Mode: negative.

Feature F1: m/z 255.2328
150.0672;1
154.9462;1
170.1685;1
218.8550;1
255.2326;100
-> Best ion formula, uncertain: C16H31O2-. Retention 6.8 min. Collision energy 40.

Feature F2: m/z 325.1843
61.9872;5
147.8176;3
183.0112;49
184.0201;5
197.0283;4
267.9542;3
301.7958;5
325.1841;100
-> The ion is C18H29O3S-. This scan alone may not settle the call. Retention 6.8 min. Collision energy 40.

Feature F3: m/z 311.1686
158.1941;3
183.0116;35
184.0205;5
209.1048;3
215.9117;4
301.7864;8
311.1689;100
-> Tentatively C11-LAS, CCCCCCC(CCCC)c1ccc(S(=O)(=O)O)cc1 or a related isomer (C17H28O3S, [M-H]-). This scan alone may not settle the call. Retention 6.8 min. Collision energy 40.
Ranked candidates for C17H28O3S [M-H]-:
C11-LAS, CCCCCCC(CCCC)c1ccc(S(=O)(=O)O)cc1 (0.17)
4-undecan-3-ylbenzenesulfonic acid, CCCCCCCCC(CC)c1ccc(S(=O)(=O)O)cc1 (0.12)
4-undecylbenzenesulfonic acid, CCCCCCCCCCCc1ccc(S(=O)(=O)O)cc1 (0.06)
other (0.65)
Assigned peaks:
183.0116: C8H7O3S-
184.0205: C8H8O3S-•
311.1689: C17H27O3S- (precursor)

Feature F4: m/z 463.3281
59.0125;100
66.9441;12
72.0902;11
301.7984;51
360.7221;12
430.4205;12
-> Best ion formula, uncertain: C24H47O8-. This scan alone may not settle the call. Retention 6.8 min. Collision energy 40.

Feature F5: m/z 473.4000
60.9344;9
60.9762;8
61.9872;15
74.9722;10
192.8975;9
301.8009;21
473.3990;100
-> Best ion formula, uncertain: C31H53O3-. This scan alone may not settle the call. Retention 6.8 min. Collision energy 40.

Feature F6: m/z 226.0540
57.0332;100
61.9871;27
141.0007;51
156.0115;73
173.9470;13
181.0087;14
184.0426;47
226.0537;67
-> Best ion formula, uncertain: C10H12NO3S-. This spectrum alone may not be enough to confirm it. Retention 6.9 min. Collision energy 40.

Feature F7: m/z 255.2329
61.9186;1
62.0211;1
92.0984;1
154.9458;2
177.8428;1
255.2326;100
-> Best ion formula, uncertain: C16H31O2-. Retention 6.9 min. Collision energy 40.

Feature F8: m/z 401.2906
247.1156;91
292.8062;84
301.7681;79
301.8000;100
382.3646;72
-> Best ion formula, uncertain: C22H41O6-. Some main peaks are unassigned, so the spectrum may be mixed. Retention 6.9 min. Collision energy 40.

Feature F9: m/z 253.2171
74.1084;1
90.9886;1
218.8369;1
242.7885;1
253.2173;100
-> Best ion formula, uncertain: C16H29O2-. This scan alone may not settle the call. Retention 6.9 min. Collision energy 40.

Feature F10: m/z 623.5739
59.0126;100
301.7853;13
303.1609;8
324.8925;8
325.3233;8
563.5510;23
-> Best ion formula, uncertain: C38H75N2O4-. This scan alone may not settle the call. Retention 6.9 min. Collision energy 40.

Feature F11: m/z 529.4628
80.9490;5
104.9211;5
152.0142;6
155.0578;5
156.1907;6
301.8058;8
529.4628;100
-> Best ion formula, uncertain: C35H61O3-. This scan alone may not settle the call. Retention 6.9 min. Collision energy 40.

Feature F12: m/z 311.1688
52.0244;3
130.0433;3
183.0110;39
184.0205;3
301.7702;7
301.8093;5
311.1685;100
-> Best ion formula, uncertain: C17H27O3S-. This scan alone may not settle the call. Retention 6.9 min. Collision energy 40.

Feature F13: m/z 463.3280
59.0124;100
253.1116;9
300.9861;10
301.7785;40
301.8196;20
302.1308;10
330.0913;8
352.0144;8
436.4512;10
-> Best ion formula, uncertain: C24H47O8-. This scan alone may not settle the call. Retention 6.9 min. Collision energy 40.

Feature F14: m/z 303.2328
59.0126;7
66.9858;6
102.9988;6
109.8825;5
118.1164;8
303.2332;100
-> The ion is C20H31O2-. This scan alone may not settle the call. Retention 6.9 min. Collision energy 40.

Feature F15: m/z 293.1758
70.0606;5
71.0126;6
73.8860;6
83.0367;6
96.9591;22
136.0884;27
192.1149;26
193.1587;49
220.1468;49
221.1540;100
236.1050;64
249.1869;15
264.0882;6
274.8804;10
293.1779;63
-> Precursor loses CO2 to 249.1869. No formula scored well. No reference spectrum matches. Retention 6.9 min. Collision energy 40.

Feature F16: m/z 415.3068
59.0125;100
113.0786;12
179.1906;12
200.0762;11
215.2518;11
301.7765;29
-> Best ion formula, uncertain: C23H43O6-. This scan alone may not settle the call. Retention 6.9 min. Collision energy 40.

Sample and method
Acquired on: Thermo Q Exactive HF hybrid Orbitrap
Run details: run type: blank
Title: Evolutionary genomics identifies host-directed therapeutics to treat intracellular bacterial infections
